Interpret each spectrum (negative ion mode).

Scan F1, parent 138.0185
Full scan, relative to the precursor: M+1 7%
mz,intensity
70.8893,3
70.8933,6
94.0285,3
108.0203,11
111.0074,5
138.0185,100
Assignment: Reads as inorganic or metal-containing ion. This scan alone may not settle the call. Eluted at 22.3 min. Energy setting: 21.5.

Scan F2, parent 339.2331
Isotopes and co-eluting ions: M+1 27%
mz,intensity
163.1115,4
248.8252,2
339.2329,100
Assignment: [M-H]- of C23H32O2, probably 2,2`-Methylenebis(6-tert-butyl-p-cresol), Cc1cc(Cc2cc(C)cc(C(C)(C)C)c2O)c(O)c(C(C)(C)C)c1. Eluted at 22.4 min. Energy setting: 21.5.

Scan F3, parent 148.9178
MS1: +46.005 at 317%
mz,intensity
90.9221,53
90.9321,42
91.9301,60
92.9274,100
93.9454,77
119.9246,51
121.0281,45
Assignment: Reads as inorganic or metal-containing ion. This scan alone may not settle the call. Eluted at 22.4 min. Energy setting: 21.5.

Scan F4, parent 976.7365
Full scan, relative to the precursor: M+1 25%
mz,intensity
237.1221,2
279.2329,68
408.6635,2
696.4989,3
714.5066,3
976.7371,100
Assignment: C57H103NO9P-; most likely C57H104NO9P as [M-H]-. No structure assigned. Class: Glycerophospholipids. Eluted at 22.4 min. Energy setting: 21.5.
Structure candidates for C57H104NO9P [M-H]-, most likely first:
CCCCCC=CCC=CCCCCCCCC(=O)OCC(COP(=O)(O)OCCNC(=O)CCCCCCCCCCCCCCC)OC(=O)CCCCCCCC=CCC=CCCCCC, p=0.30
CCCCCC=CCC=CCCCCCCCC(=O)NCCOP(=O)(O)OCC(COC(=O)CCCCCCCC=CCC=CCCCCC)OC(=O)CCCCCCCCCCCCCCC, p=0.07
other, p=0.63
Annotated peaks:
m/z 279.2329 C18H31O2-
m/z 696.4989 C39H71NO7P-
m/z 714.5066 C39H73NO8P-
m/z 976.7371 C57H103NO9P- (precursor)

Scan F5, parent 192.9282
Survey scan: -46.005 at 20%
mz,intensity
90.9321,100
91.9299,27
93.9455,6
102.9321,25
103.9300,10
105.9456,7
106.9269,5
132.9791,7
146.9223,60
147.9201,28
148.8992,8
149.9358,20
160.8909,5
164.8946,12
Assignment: Reads as inorganic or metal-containing ion. Eluted at 22.4 min. Energy setting: 21.5.

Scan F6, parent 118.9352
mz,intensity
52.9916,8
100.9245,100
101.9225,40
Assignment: Reads as inorganic or metal-containing ion. The spectrum may be mixed. Eluted at 22.4 min. Energy setting: 21.5.

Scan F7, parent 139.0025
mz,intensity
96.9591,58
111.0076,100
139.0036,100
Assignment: Reads as inorganic or metal-containing ion. This scan alone may not settle the call. Eluted at 22.4 min. Energy setting: 21.5.

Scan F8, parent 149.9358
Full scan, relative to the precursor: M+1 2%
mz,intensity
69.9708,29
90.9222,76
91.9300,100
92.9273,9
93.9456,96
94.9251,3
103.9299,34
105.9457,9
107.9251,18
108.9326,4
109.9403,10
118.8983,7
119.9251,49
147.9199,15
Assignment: Reads as inorganic or metal-containing ion. Eluted at 22.4 min. Energy setting: 21.5.

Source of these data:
Organism or sample type: Solanum lycopersicum
MS platform: Thermo Q Exactive Plus Orbitrap
Study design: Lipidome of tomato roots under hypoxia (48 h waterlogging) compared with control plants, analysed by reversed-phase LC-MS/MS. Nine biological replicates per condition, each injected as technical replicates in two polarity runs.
This injection: material: roots; treatment: hypoxia (48 h waterlogging); method: C30 reversed phase, negative mode; strain: Moneymaker; extract: isopropanol/chloroform/methanol lipid extraction
Dataset: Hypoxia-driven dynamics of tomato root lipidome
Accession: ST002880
